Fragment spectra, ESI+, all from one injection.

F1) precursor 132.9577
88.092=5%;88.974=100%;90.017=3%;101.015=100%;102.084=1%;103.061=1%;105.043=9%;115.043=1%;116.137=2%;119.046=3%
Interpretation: Likely inorganic or metal-containing ion. A better scan would help confirm this. Confidence 0.69. Retention time: 853 s.

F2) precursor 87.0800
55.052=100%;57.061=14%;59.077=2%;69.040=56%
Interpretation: Best ion formula, uncertain: C5H11O+. Some main peaks are unassigned, so the spectrum may be mixed. Retention time: 853 s.

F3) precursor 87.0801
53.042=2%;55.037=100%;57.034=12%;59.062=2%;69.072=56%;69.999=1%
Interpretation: Best ion formula, uncertain: C5H11O+. A better scan would help confirm this. Some main peaks are unassigned, so the spectrum may be mixed. Retention time: 854 s.

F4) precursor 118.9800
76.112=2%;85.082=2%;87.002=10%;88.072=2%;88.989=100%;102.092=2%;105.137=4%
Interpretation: Likely inorganic or metal-containing ion. A better scan would help confirm this. Confidence 0.78. Retention time: 854 s.

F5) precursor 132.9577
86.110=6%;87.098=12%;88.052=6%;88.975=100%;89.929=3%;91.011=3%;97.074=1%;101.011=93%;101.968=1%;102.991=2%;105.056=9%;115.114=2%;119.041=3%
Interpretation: Likely inorganic or metal-containing ion. A better scan would help confirm this. Confidence 0.68. Retention time: 855 s.

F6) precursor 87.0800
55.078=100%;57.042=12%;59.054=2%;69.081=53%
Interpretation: Best ion formula, uncertain: C5H11O+. Some main peaks are unassigned, so the spectrum may be mixed. Retention time: 855 s.

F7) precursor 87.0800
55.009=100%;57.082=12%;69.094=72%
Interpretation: Best ion formula, uncertain: C5H11O+. Some main peaks are unassigned, so the spectrum may be mixed. Retention time: 856 s.

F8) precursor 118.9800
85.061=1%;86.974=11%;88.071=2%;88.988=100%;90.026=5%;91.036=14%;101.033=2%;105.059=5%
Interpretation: Likely inorganic or metal-containing ion. A better scan would help confirm this. Confidence 0.78. Retention time: 856 s.

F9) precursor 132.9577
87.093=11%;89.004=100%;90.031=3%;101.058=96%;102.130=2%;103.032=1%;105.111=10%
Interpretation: Likely inorganic or metal-containing ion. A better scan would help confirm this. Confidence 0.77. Retention time: 857 s.

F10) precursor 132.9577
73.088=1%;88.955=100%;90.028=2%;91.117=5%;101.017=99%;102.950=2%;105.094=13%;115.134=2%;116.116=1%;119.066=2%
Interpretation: Likely inorganic or metal-containing ion. A better scan would help confirm this. Confidence 0.73. Retention time: 858 s.

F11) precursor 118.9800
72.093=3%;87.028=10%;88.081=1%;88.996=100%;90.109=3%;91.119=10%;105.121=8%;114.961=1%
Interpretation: Likely inorganic or metal-containing ion. A better scan would help confirm this. Confidence 0.78. Retention time: 859 s.

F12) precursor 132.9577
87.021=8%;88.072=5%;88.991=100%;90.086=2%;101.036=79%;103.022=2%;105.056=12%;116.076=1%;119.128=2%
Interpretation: Likely inorganic or metal-containing ion. A better scan would help confirm this. Confidence 0.64. Retention time: 859 s.

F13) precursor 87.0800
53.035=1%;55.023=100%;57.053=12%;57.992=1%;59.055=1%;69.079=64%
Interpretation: Best ion formula, uncertain: C5H11O+. A better scan would help confirm this. Some main peaks are unassigned, so the spectrum may be mixed. Retention time: 859 s.

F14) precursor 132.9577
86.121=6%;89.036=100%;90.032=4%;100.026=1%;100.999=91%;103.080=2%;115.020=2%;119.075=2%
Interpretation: Likely inorganic or metal-containing ion. A better scan would help confirm this. Confidence 0.76. Retention time: 860 s.

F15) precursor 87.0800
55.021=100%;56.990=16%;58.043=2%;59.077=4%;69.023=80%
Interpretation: Best ion formula, uncertain: C5H11O+. A better scan would help confirm this. Some main peaks are unassigned, so the spectrum may be mixed. Retention time: 860 s.

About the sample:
Species: Homo sapiens
Instrument: LTQ Orbitrap Velos (Thermo Scientific)
Material: maternal plasma
Study: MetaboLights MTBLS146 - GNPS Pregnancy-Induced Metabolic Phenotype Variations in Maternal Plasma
Keywords: Homo sapiens
MassIVE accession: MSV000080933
